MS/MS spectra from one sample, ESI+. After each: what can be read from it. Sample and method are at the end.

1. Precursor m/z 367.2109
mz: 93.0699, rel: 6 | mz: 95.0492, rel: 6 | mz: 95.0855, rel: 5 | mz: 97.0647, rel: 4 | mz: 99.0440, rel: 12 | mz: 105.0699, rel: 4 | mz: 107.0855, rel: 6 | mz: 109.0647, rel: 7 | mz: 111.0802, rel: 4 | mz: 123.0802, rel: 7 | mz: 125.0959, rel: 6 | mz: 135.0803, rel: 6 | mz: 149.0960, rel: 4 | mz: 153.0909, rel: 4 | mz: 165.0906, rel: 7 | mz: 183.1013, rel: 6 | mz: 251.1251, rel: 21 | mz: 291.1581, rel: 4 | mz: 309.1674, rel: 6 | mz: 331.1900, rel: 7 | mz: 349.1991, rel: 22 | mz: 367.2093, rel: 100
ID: Tentative composition C18H32NaO6+. tR 3.4 min.
Annotated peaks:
367.2093 C18H32NaO6+ (precursor)
349.1991 C18H30NaO5+
309.1674 C15H26NaO5+
251.1251 C12H20NaO4+
183.1013 C10H15O3+
165.0906 C10H13O2+
153.0909 C9H13O2+
149.0960 C10H13O+
111.0802 C7H11O+
109.0647 C7H9O+
107.0855 C8H11+
105.0699 C8H9+
99.0440 C5H7O2+
97.0647 C6H9O+
95.0855 C7H11+
95.0492 C6H7O+
93.0699 C7H9+

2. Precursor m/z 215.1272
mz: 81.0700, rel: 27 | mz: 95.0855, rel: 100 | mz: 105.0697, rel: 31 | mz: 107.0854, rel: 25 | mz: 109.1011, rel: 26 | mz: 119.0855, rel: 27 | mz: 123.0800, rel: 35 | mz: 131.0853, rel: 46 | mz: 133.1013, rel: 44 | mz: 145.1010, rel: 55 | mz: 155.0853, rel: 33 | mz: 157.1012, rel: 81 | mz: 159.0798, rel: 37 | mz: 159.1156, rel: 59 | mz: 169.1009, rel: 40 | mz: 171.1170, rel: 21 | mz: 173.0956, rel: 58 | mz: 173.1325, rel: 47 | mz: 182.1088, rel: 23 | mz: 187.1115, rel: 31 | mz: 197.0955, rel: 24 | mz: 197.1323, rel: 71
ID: Tentative composition C11H19O4+. A better scan would help confirm this. tR 3.4 min.

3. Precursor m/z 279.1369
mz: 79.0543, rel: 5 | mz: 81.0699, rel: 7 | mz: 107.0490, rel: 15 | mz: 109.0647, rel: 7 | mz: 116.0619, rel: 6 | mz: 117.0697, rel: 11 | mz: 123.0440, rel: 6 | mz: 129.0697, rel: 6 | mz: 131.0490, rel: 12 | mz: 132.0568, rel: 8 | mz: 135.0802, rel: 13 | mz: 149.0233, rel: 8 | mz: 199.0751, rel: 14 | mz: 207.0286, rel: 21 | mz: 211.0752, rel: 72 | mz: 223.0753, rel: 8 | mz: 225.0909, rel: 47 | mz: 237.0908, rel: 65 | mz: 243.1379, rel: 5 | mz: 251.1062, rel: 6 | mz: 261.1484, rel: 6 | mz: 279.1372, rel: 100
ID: Ion C19H19O2+, likely [M+H]+ of C19H18O2; structure open. tR 3.4 min.
Annotated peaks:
279.1372 C19H19O2+ (precursor)
251.1062 C17H15O2+
237.0908 C16H13O2+
225.0909 C15H13O2+
223.0753 C15H11O2+
211.0752 C14H11O2+
199.0751 C13H11O2+
132.0568 C9H8O+•
131.0490 C9H7O+
129.0697 C10H9+
123.0440 C7H7O2+
117.0697 C9H9+
109.0647 C7H9O+
107.0490 C7H7O+
81.0699 C6H9+
79.0543 C6H7+
Candidates, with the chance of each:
Oc1ccc2cc1Oc1ccc(cc1)CCC=CC=CC2 as [M+H]+, p=0.26
Oc1ccc2cc1Oc1ccc(cc1)CCC=CC(O)CC2 as [M+H-H2O]+, p=0.04
none of these, p=0.70

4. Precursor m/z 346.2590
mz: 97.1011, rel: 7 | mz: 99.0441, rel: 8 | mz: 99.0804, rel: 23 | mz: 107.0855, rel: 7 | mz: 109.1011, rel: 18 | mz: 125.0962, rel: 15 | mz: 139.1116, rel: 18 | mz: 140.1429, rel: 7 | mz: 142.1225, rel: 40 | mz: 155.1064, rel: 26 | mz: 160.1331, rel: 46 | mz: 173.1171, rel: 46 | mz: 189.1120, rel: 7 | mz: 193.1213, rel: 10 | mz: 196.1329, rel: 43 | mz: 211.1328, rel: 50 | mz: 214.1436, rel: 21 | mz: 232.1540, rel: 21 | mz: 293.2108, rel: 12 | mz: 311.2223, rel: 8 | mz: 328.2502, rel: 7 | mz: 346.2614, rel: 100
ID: Ranked ion formulas (unconfirmed): C18H36NO5+, score 0.86. Top candidate: [M+H]+ of C18H35NO5. Assuming C18H36NO5+: assigned ions: 311.2223 C18H31O4+, 293.2108 C18H29O3+, 232.1540 C11H22NO4+, 214.1436 C11H20NO3+, 189.1120 C9H17O4+, 173.1171 C9H17O3+, 160.1331 C8H18NO2+, 155.1064 C9H15O2+, 142.1225 C8H16NO+, 140.1429 C9H18N+, 139.1116 C9H15O+, 109.1011 C8H13+, 107.0855 C8H11+, 99.0804 C6H11O+, 99.0441 C5H7O2+, 97.1011 C7H13+. Mass differences fit H2O + NH3 to 311.2223. tR 3.6 min.

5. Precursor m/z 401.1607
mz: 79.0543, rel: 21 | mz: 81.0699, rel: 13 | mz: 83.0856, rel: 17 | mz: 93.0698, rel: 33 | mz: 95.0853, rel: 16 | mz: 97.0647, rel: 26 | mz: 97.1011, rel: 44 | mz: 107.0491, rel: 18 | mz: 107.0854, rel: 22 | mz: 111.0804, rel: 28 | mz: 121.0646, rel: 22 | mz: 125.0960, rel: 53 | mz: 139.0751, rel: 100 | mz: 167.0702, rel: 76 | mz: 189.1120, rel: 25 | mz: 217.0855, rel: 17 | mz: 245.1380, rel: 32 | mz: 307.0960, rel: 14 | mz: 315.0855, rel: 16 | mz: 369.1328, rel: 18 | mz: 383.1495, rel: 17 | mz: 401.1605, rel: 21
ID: Composition C22H25O7+; not identified further. tR 3.6 min.
Annotated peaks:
401.1605 C22H25O7+ (precursor)
383.1495 C22H23O6+
369.1328 C21H21O6+
315.0855 C17H15O6+
307.0960 C19H15O4+
217.0855 C13H13O3+
189.1120 C9H17O4+
167.0702 C9H11O3+
139.0751 C8H11O2+
121.0646 C8H9O+
111.0804 C7H11O+
107.0854 C8H11+
107.0491 C7H7O+
97.1011 C7H13+
97.0647 C6H9O+
95.0853 C7H11+
93.0698 C7H9+
83.0856 C6H11+
81.0699 C6H9+
79.0543 C6H7+
Candidates, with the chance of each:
syringaresinol, COc1cc(C2OCC3C(c4cc(OC)c(O)c(OC)c4)OCC23)cc(OC)c1O as [M+H-H2O]+, p=0.22
C=C1C(=C)C(c2cc(OC)c(O)c(OC)c2)OC1c1cc(OC)c(O)c(OC)c1 as [M+H]+, p=0.08
none of these, p=0.70

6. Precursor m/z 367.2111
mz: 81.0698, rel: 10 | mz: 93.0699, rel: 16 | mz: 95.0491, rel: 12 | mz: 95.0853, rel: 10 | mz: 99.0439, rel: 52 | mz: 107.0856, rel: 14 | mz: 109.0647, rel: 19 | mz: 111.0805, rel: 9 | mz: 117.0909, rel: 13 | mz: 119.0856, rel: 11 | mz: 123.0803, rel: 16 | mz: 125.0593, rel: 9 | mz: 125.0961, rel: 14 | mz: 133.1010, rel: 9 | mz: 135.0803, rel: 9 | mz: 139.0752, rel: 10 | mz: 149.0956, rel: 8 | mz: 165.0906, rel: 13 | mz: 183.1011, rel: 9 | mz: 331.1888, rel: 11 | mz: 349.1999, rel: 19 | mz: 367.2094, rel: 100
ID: Tentative composition C20H31O6+. A better scan would help confirm this. tR 3.6 min.
Annotated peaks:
367.2094 C20H31O6+ (precursor)
349.1999 C20H29O5+
331.1888 C20H27O4+
183.1011 C10H15O3+
165.0906 C10H13O2+
149.0956 C10H13O+
139.0752 C8H11O2+
125.0593 C7H9O2+
119.0856 C9H11+
117.0909 C6H13O2+
111.0805 C7H11O+
109.0647 C7H9O+
107.0856 C8H11+
99.0439 C5H7O2+
95.0853 C7H11+
95.0491 C6H7O+
93.0699 C7H9+
81.0698 C6H9+

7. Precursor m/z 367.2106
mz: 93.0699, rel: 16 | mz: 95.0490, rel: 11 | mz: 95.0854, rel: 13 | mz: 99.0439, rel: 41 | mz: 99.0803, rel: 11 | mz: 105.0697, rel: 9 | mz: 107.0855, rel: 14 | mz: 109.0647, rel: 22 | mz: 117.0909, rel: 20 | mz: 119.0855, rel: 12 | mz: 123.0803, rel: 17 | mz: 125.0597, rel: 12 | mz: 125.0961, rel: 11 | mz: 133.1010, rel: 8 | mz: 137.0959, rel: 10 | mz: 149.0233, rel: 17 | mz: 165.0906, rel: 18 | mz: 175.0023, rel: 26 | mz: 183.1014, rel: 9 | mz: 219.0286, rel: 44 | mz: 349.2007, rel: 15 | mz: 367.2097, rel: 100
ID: Tentative composition C20H31O6+. A better scan would help confirm this. tR 3.7 min.
Annotated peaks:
367.2097 C20H31O6+ (precursor)
349.2007 C20H29O5+
183.1014 C10H15O3+
165.0906 C10H13O2+
149.0233 C8H5O3+
137.0959 C9H13O+
125.0597 C7H9O2+
119.0855 C9H11+
117.0909 C6H13O2+
109.0647 C7H9O+
107.0855 C8H11+
105.0697 C8H9+
99.0803 C6H11O+
99.0439 C5H7O2+
95.0854 C7H11+
95.0490 C6H7O+
93.0699 C7H9+

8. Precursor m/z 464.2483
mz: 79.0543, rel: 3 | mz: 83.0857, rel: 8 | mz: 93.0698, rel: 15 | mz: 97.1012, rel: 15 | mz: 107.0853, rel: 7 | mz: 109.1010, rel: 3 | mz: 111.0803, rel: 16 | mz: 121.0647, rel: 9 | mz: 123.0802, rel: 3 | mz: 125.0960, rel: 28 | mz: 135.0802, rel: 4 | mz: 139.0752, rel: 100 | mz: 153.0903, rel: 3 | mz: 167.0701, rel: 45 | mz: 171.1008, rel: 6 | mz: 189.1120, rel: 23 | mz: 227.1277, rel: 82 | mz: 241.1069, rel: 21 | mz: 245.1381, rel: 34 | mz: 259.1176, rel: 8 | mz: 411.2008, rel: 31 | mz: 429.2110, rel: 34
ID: Tentative composition C21H38NO10+. tR 3.8 min.
Annotated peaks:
429.2110 C21H33O9+
411.2008 C21H31O8+
259.1176 C12H19O6+
245.1381 C12H21O5+
241.1069 C12H17O5+
227.1277 C12H19O4+
189.1120 C9H17O4+
171.1008 C9H15O3+
167.0701 C9H11O3+
139.0752 C8H11O2+
121.0647 C8H9O+
111.0803 C7H11O+
107.0853 C8H11+
97.1012 C7H13+
93.0698 C7H9+
83.0857 C6H11+

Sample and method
Study organism: Homo sapiens
Instrument: Q Exactive
Study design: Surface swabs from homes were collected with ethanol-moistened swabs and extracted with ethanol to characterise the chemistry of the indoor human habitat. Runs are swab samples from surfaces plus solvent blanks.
Material: surface swab
Setting: house
Extract: ethanol
Title: Homechem LCMS data
